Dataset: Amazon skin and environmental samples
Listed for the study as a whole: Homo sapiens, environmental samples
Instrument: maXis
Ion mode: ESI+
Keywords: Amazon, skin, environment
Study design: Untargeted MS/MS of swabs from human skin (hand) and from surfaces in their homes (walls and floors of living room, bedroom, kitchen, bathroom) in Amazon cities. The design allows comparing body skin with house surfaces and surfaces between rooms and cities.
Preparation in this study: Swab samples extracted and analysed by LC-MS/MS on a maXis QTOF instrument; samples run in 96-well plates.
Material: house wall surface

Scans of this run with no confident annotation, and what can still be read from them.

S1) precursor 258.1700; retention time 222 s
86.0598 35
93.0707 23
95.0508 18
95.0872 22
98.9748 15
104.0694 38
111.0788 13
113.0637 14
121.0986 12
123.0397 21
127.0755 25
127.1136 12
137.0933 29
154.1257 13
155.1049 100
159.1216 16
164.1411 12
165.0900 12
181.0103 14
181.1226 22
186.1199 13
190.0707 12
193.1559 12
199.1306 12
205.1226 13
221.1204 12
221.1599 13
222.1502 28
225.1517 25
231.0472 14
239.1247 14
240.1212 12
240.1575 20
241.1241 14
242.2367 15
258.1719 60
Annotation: Tentative composition C13H24NO4+. This scan alone may not settle the call. Much of the strong signal is not assigned to this ion.

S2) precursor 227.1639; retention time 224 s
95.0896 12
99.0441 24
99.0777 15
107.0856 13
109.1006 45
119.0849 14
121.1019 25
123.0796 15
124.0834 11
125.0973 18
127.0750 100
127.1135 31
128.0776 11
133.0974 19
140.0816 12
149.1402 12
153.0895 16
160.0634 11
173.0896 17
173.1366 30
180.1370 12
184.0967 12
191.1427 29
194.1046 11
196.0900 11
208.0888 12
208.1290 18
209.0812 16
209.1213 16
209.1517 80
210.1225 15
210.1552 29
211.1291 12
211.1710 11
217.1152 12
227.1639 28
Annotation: Ion formula C13H23O3+; adduct and structure open.

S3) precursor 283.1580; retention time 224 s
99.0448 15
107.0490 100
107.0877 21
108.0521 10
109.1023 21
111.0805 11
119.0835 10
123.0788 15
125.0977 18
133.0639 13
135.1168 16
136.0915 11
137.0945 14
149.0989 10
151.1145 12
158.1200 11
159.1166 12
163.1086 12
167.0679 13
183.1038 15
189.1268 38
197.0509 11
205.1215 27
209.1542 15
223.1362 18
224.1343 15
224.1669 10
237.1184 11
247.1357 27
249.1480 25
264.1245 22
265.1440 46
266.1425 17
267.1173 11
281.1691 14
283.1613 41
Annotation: Losses from the precursor: 2 H2O to 247.1357, C2H4O2 to 223.1362, C5H8O4 to 151.1145. Small ions: 159.1166 C12H15+, 135.1168 C10H15+.

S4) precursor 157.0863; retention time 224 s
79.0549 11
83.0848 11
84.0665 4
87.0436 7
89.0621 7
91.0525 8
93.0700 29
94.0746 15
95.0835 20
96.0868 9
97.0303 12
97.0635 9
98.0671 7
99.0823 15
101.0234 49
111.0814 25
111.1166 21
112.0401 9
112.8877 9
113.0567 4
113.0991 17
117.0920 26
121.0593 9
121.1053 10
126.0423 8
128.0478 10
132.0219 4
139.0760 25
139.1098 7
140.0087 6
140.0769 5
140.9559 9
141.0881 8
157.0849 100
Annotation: Ion formula C8H13O3+; adduct and structure open.

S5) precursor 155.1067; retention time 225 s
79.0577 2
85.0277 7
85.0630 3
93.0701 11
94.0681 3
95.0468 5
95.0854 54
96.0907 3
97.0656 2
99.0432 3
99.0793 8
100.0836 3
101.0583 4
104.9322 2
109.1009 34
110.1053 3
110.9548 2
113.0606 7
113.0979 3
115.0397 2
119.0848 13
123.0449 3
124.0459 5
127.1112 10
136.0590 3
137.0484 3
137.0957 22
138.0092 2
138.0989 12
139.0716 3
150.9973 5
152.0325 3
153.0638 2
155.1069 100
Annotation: Main product ions: 137.0957 C9H13O+, 127.1112 C8H15O+, 119.0848 C9H11+, 109.1009 C8H13+, 95.0854 C7H11+, 93.0701 C7H9+. Ion C9H15O2+, likely [M+H]+ of C9H14O2; structure open.
Possible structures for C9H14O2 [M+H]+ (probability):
5-pent-1-enyloxolan-2-one, CCCC=CC1CCC(=O)O1: 7%
5-(3-methylbut-1-enyl)oxolan-2-one, CC(C)C=CC1CCC(=O)O1: 4%
none of these: 89%

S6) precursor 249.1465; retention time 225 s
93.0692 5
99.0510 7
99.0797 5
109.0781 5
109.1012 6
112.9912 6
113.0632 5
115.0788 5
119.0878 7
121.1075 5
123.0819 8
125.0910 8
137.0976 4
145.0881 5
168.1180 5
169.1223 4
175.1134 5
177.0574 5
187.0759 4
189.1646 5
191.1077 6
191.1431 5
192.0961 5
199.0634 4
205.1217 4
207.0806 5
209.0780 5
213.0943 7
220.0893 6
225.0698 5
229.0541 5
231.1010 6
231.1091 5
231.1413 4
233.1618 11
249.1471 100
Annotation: Tentative composition C13H22NaO3+. This scan alone may not settle the call.

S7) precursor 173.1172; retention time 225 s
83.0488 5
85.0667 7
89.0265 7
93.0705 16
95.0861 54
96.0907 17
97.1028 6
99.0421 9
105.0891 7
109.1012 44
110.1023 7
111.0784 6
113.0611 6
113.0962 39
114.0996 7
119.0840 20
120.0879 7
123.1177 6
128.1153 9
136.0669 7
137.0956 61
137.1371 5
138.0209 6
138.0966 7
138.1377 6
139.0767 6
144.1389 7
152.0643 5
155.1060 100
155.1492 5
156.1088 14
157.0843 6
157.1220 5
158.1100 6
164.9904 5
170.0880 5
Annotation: Ion C9H17O3+, likely [M+H]+ of C9H16O3; structure open.

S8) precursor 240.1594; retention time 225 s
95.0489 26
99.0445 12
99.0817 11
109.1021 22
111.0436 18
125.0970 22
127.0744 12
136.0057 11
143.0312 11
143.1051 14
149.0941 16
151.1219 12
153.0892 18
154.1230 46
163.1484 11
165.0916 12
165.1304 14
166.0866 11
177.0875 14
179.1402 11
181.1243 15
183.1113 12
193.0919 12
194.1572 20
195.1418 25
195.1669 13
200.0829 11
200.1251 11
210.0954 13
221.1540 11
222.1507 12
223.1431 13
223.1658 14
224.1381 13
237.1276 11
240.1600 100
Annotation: Ion C13H22NO3+, likely [M+H]+ of C13H21NO3; structure open.

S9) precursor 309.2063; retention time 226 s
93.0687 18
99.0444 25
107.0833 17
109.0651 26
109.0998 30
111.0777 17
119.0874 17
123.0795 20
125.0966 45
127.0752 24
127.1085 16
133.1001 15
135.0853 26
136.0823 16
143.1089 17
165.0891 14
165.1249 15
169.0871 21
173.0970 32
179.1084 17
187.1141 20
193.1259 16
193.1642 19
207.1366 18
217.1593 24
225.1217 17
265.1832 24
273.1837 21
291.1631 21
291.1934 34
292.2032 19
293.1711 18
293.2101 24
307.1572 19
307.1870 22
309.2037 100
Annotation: Ion formula C18H29O4+; adduct and structure open.

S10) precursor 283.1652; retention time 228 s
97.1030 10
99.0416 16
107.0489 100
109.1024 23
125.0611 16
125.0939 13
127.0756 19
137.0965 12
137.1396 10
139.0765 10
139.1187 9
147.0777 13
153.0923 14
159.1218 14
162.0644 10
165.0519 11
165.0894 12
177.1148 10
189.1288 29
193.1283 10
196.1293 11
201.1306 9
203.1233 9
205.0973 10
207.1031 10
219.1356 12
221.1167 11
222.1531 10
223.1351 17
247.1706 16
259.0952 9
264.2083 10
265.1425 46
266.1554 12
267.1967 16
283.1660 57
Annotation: Tentative composition C17H24NaO2+. This scan alone may not settle the call.

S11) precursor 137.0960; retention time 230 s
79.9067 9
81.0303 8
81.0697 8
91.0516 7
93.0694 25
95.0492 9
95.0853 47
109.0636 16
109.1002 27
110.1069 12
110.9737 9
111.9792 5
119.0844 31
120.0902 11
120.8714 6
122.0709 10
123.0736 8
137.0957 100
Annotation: Ion formula C9H13O+; adduct and structure open. This scan alone may not settle the call.

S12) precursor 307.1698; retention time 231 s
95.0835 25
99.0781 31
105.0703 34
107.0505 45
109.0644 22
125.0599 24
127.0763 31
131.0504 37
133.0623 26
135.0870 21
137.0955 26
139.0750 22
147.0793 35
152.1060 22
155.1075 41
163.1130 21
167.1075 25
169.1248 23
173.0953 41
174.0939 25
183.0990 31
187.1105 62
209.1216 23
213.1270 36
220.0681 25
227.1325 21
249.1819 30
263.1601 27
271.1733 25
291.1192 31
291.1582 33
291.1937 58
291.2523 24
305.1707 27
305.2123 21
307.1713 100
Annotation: Tentative composition C21H23O2+.

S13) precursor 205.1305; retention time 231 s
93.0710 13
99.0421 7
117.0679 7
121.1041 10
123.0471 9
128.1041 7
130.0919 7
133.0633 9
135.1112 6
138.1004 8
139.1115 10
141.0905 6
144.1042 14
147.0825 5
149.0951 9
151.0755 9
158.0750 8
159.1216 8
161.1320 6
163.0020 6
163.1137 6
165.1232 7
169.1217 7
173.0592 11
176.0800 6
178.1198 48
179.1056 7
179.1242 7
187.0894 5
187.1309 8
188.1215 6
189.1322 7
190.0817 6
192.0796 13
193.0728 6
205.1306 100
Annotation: Tentative composition C10H18N2NaO+. This scan alone may not settle the call.

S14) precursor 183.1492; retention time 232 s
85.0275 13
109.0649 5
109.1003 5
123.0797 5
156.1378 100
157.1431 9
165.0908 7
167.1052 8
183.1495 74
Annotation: Peaks explained: 156.1378 C9H18NO+, 123.0797 C8H11O+, 109.1003 C8H13+, 109.0649 C7H9O+. Ion C10H19N2O+, likely [M+H]+ of C10H18N2O; structure open.

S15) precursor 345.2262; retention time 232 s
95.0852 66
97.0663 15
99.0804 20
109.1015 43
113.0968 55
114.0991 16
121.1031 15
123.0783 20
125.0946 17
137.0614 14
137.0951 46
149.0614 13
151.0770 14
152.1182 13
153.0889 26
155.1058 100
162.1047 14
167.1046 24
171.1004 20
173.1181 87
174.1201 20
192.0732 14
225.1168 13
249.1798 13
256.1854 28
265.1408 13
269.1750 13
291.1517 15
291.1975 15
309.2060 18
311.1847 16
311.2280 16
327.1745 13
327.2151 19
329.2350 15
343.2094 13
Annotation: Tentative composition C18H33O6+.

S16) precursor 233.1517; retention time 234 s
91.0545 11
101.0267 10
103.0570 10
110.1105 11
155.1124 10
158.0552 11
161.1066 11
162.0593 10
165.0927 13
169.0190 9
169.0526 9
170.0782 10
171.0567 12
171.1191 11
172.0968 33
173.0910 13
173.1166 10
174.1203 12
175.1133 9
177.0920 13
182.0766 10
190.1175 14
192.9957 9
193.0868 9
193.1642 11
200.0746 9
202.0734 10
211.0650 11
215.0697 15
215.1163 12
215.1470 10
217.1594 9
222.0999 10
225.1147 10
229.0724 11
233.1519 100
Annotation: Ion formula C13H22NaO2+; adduct and structure open. Another ion of the same compound would help confirm this. Much of the strong signal is not assigned to this ion.
